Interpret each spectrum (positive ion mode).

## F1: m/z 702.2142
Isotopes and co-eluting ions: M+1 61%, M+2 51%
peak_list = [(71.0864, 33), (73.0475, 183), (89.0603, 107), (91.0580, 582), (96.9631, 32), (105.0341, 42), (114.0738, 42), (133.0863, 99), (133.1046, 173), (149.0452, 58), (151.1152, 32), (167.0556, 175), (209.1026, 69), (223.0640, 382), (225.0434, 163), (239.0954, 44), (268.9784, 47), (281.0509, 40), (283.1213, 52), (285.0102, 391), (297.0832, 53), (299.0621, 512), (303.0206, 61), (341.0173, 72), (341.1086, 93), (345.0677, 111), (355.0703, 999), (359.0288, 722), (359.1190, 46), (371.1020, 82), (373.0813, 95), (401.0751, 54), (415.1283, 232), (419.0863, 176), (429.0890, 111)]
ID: Reads as siloxane background ion. Estimated probability 0.95. Elutes at 6.0 min. CE 27.5.

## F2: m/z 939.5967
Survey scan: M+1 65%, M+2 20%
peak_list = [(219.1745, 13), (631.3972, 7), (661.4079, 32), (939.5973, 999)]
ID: Ion formula probably C56H84NaO10+. Elutes at 6.0 min. CE 27.5.

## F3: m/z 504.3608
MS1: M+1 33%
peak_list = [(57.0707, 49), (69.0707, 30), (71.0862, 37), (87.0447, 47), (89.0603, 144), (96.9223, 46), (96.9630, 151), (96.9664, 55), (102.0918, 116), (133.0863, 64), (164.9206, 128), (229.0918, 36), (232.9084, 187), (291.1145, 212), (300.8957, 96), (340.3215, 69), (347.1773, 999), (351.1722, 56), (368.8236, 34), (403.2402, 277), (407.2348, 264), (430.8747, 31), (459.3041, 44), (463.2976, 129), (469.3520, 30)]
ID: Fragments with one fitting formula: 133.0863 C6H13O3+, 102.0918 C5H12NO+, 89.0603 C4H9O2+. No formula scored well. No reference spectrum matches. Elutes at 6.0 min. CE 27.5.

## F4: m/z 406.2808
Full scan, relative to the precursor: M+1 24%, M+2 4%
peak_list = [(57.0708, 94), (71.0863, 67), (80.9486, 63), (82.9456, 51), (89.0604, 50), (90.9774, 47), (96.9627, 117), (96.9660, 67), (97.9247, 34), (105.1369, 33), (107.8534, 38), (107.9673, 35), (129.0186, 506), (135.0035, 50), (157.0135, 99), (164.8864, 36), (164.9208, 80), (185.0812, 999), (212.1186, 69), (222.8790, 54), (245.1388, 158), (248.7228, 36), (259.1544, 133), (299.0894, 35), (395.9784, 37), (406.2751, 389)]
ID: [M+NH4]+ of C20H36O7; a weak lead is CCCCCCOC(=O)C(O)(CC(=O)OCCCC)CC(=O)OCCCC or something close to it. Estimated probability 0.52. Elutes at 6.1 min. CE 27.5.
Structure candidates for C20H36O7 [M+NH4]+, most likely first: CCCCCCOC(=O)C(O)(CC(=O)OCCCC)CC(=O)OCCCC 0.41 | CCCCCCOC(=O)CC(O)(CC(=O)OCCCC)C(=O)OCCCC (in silico) 0.07 | none of these 0.52
Peaks: 259.1544 = C13H23O5+ | 245.1388 = C12H21O5+ | 185.0812 = C9H13O4+ | 157.0135 = C6H5O5+ | 129.0186 = C5H5O4+ | 89.0604 = C4H9O2+ | 71.0863 = C5H11+ | 57.0708 = C4H9+

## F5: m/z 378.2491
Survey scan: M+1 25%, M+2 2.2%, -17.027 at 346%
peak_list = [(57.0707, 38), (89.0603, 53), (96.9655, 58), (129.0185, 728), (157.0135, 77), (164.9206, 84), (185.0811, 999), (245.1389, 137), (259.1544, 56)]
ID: Likely Tributyl citrate, CCCCOC(=O)CC(O)(CC(=O)OCCCC)C(=O)OCCCC (C18H32O7, [M+NH4]+). Class: Carboxylic acids and derivatives. Estimated probability 0.73. Elutes at 6.0 min. CE 27.5.
Structure candidates for C18H32O7 [M+NH4]+, most likely first: Tributyl citrate, CCCCOC(=O)CC(O)(CC(=O)OCCCC)C(=O)OCCCC 0.73 | tris(2-methylpropyl) 2-hydroxypropane-1,2,3-tricarboxylate, CC(C)COC(=O)CC(O)(CC(=O)OCC(C)C)C(=O)OCC(C)C 0.05 | dibutyl 2-(1-butylperoxyethenyl)-2-hydroxybutanedioate, C=C(OOCCCC)C(O)(CC(=O)OCCCC)C(=O)OCCCC 0.03 | none of these 0.19
Peaks: 259.1544 = C13H23O5+ | 245.1389 = C12H21O5+ from *C(O)(CC(=O)OCCCC)C(=O)OCCCC | 185.0811 = C9H13O4+ | 157.0135 = C6H5O5+ | 129.0185 = C5H5O4+ | 89.0603 = C4H9O2+

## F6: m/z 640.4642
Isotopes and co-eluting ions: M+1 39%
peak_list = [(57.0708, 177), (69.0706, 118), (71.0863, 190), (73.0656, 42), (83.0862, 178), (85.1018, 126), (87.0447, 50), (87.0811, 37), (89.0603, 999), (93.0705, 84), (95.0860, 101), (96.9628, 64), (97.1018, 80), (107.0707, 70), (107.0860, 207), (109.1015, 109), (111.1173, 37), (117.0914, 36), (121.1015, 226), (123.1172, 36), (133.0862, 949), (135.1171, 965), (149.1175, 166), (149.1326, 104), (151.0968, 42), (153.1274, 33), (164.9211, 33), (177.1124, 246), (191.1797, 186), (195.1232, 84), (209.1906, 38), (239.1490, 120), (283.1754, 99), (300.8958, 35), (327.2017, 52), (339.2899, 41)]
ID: Ion formula probably C32H66NO11+. This spectrum alone may not be enough to confirm it. Estimated probability 0.79. Elutes at 6.1 min. CE 27.5.
Peaks: 339.2899 = C21H39O3+ | 327.2017 = C14H31O8+ | 283.1754 = C12H27O7+ | 195.1232 = C8H19O5+ | 191.1797 = C14H23+ | 177.1124 = C8H17O4+ | 151.0968 = C6H15O4+ | 149.1326 = C11H17+ | 149.1175 = C7H17O3+ | 133.0862 = C6H13O3+ | 109.1015 = C8H13+ | 107.0860 = C8H11+ | 107.0707 = C4H11O3+ | 97.1018 = C7H13+ | 95.0860 = C7H11+ | 93.0705 = C7H9+ | 89.0603 = C4H9O2+ | 87.0447 = C4H7O2+ | 85.1018 = C6H13+ | 83.0862 = C6H11+ | 73.0656 = C4H9O+ | 71.0863 = C5H11+ | 69.0706 = C5H9+ | 57.0708 = C4H9+

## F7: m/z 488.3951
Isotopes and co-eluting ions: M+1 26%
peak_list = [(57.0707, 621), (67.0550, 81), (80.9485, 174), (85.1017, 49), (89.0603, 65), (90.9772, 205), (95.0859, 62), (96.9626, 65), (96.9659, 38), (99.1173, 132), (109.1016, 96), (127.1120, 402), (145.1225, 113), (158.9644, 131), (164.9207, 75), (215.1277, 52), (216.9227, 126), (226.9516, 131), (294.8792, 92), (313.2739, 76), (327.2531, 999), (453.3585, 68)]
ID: Composition C27H54NO6+; not identified further. Elutes at 6.0 min. CE 27.5.

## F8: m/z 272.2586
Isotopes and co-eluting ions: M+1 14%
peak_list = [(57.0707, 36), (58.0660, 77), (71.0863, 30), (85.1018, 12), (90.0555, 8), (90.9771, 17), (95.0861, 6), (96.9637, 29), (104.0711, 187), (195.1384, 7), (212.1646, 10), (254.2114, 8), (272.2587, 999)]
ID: [M+H]+ of C16H33NO2; a weak lead is 2-(Dodecyldimethylammonio)acetate, CCCCCCCCCCCC[N+](C)(C)CC(=O)[O-] or something close to it. Estimated probability 0.70. Elutes at 5.9 min. CE 27.5.
Structure candidates for C16H33NO2 [M+H]+, most likely first: 2-(Dodecyldimethylammonio)acetate, CCCCCCCCCCCC[N+](C)(C)CC(=O)[O-] 0.70 | none of these 0.30
Peaks: 272.2587 = C16H34NO2+ (precursor) | 104.0711 = C4H10NO2+ | 90.0555 = C3H8NO2+ | 85.1018 = C6H13+ | 71.0863 = C5H11+ | 58.0660 = C3H8N+ | 57.0707 = C4H9+

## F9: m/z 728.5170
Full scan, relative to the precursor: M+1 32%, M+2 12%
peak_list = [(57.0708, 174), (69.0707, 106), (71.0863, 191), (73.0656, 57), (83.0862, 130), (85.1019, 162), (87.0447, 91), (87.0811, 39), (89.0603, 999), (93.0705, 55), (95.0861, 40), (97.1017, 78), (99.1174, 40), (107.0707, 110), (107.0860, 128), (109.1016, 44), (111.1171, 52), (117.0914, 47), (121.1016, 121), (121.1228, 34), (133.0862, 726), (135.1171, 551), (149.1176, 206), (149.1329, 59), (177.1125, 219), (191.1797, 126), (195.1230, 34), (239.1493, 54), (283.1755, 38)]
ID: Ion formula probably C36H74NO13+. This spectrum alone may not be enough to confirm it. Estimated probability 0.81. Elutes at 6.0 min. CE 27.5.
Structure candidates for C36H70O13 [M+NH4]+, most likely first: CCCCCCCCCC(=O)OCCOCCOCCOCCOCCOCCOCCOCCOCCOCCOC(=O)CCCCC 0.12 | CCCCC(CC)C(=O)OCCOCCOCCOCCOCCOCCOCCOCCOCCOCCOC(=O)C(CC)CCCC 0.08 | CCCCCCCC(=O)OCCOCCOCCOCCOCCOCCOCCOCCOCCOCCOC(=O)C(CC)CCCC 0.04 | none of these 0.76
Peaks: 239.1493 = C10H23O6+ | 191.1797 = C14H23+ | 177.1125 = C8H17O4+ | 149.1329 = C11H17+ | 149.1176 = C7H17O3+ | 133.0862 = C6H13O3+ | 117.0914 = C6H13O2+ | 111.1171 = C8H15+ | 109.1016 = C8H13+ | 107.0860 = C8H11+ | 107.0707 = C4H11O3+ | 97.1017 = C7H13+ | 95.0861 = C7H11+ | 93.0705 = C7H9+ | 89.0603 = C4H9O2+ | 87.0447 = C4H7O2+ | 85.1019 = C6H13+ | 83.0862 = C6H11+ | 73.0656 = C4H9O+ | 71.0863 = C5H11+ | 69.0707 = C5H9+ | 57.0708 = C4H9+

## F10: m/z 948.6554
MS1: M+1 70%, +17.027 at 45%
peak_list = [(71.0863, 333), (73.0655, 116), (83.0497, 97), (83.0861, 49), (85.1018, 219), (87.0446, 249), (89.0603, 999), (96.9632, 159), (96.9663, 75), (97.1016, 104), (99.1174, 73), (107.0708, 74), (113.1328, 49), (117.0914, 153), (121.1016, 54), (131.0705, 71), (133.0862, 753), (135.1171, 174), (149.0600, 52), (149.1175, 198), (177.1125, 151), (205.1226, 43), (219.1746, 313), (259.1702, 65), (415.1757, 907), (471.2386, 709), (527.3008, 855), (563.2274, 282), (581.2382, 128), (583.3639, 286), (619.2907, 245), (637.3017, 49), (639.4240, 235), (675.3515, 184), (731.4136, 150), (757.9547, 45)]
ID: Fragments with one fitting formula: 149.1175 C7H17O3+, 133.0862 C6H13O3+, 131.0705 C6H11O3+, 117.0914 C6H13O2+, 107.0708 C4H11O3+, 99.1174 C7H15+, 97.1016 C7H13+, 89.0603 C4H9O2+, 87.0446 C4H7O2+, 85.1018 C6H13+, 83.0497 C5H7O+, 73.0655 C4H9O+, 71.0863 C5H11+. Often a marker: 133.0862 (polyethylene glycol unit), 89.0603 (polyethylene glycol unit); isomers are possible. No formula scored well. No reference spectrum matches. Elutes at 6.0 min. CE 27.5.

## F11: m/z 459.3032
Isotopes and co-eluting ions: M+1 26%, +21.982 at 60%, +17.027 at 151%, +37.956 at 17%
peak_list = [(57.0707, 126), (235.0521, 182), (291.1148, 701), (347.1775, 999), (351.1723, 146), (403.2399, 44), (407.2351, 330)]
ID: [M+H]+ of C28H43O3P; best candidate, uncertain: bis(2,4-ditert-butylphenyl) hydrogen phosphite, CC(C)(C)c1ccc(OP(O)Oc2ccc(C(C)(C)C)cc2C(C)(C)C)c(C(C)(C)C)c1. Estimated probability 0.60. Elutes at 6.1 min. CE 27.5.
Structure candidates for C28H43O3P [M+H]+, most likely first: bis(2,4-ditert-butylphenyl) hydrogen phosphite, CC(C)(C)c1ccc(OP(O)Oc2ccc(C(C)(C)C)cc2C(C)(C)C)c(C(C)(C)C)c1 0.60 | none of these 0.40
Peaks: 347.1775 = C20H28O3P+ | 291.1148 = C16H20O3P+ | 235.0521 = C12H12O3P+ | 57.0707 = C4H9+

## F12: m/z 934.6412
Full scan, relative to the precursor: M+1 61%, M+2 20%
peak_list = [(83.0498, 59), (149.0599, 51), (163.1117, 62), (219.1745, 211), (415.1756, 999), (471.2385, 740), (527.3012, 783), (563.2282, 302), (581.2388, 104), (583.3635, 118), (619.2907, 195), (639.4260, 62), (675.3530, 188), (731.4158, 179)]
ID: [M+NH4]+ of C56H84O10; best candidate, uncertain: CC(C)(C)c1cc(CCC(=O)OCC(CO)(COC(=O)CCc2cc(C(C)(C)C)c(O)c(C(C)(C)C)c2)COC(=O)CCc2cc(C(C)(C)C)c(O)c(C(C)(C)C)c2)cc(C(C)(C)C)c1O. Estimated probability 0.70. Elutes at 6.0 min. CE 27.5.
Structure candidates for C56H84O10 [M+NH4]+, most likely first: CC(C)(C)c1cc(CCC(=O)OCC(CO)(COC(=O)CCc2cc(C(C)(C)C)c(O)c(C(C)(C)C)c2)COC(=O)CCc2cc(C(C)(C)C)c(O)c(C(C)(C)C)c2)cc(C(C)(C)C)c1O 0.70 | none of these 0.30
Peaks: 583.3635 = C35H51O7+ | 581.2388 = C32H37O10+ | 527.3012 = C31H43O7+ | 471.2385 = C27H35O7+ | 415.1756 = C23H27O7+ | 219.1745 = C15H23O+ | 163.1117 = C11H15O+ | 149.0599 = C9H9O2+ | 83.0498 = C5H7O+

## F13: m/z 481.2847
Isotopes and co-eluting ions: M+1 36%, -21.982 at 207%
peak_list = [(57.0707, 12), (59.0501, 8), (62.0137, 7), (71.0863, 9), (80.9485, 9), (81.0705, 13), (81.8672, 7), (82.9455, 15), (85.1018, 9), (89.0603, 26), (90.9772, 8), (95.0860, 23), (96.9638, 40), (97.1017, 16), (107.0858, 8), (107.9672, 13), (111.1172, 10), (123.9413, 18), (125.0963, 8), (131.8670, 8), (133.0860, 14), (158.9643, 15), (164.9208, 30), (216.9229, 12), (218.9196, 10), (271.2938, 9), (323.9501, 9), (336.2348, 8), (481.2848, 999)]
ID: Ion formula probably C28H43NaO3P+. Another ion of the same compound would help confirm this. Elutes at 6.1 min. CE 27.5.

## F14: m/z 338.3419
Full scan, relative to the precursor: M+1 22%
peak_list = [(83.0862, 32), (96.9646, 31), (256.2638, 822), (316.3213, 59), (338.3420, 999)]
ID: Likely N-cyclohexylhexadecanamide, CCCCCCCCCCCCCCCC(=O)NC1CCCCC1 or a close isomer (C22H43NO, [M+H]+). Estimated probability 0.72. Elutes at 6.0 min. CE 27.5.
Structure candidates for C22H43NO [M+H]+, most likely first: N-cyclohexylhexadecanamide, CCCCCCCCCCCCCCCC(=O)NC1CCCCC1 0.72 | none of these 0.28
Peaks: 338.3420 = C22H44NO+ (precursor) | 256.2638 = C16H34NO+

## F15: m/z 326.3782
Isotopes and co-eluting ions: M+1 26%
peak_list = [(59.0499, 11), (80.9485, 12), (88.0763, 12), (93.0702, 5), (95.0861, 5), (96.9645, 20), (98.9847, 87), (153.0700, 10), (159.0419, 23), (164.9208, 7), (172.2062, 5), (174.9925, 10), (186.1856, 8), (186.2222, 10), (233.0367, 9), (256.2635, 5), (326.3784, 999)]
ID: Ion formula probably C22H48N+. Elutes at 6.0 min. CE 27.5.

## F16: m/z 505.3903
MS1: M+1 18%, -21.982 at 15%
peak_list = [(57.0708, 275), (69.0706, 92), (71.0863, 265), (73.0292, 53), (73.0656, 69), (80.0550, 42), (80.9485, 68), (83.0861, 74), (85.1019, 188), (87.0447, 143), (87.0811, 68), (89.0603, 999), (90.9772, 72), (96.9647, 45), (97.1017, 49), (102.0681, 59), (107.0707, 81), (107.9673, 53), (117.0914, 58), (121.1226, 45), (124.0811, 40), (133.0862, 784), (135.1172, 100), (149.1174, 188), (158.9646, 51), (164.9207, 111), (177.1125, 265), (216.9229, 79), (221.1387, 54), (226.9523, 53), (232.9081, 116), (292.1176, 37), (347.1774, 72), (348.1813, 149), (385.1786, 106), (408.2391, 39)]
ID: Fragments with one fitting formula: 149.1174 C7H17O3+, 133.0862 C6H13O3+, 117.0914 C6H13O2+, 107.0707 C4H11O3+, 89.0603 C4H9O2+, 87.0811 C5H11O+, 87.0447 C4H7O2+, 85.1019 C6H13+, 83.0861 C6H11+, 73.0656 C4H9O+, 73.0292 C3H5O2+, 71.0863 C5H11+, 69.0706 C5H9+, 57.0708 C4H9+. Often a marker: 133.0862 (polyethylene glycol unit), 89.0603 (polyethylene glycol unit); isomers are possible. No formula scored well. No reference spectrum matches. Elutes at 5.9 min. CE 27.5.

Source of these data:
Species: Homo sapiens
Acquired on: Thermo Q Exactive Orbitrap
Preparation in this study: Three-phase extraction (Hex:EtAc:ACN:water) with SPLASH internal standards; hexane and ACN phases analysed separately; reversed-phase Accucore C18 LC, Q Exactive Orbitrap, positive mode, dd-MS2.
Material: adipose tissue
Extract: hexane phase (neutral lipids)
Clinical group: healthy
Run details: extraction phase: HEX; chromatography: Reversed phase; Thermo Accucore C18 (150 x 2.1mm,2.6um)
Title: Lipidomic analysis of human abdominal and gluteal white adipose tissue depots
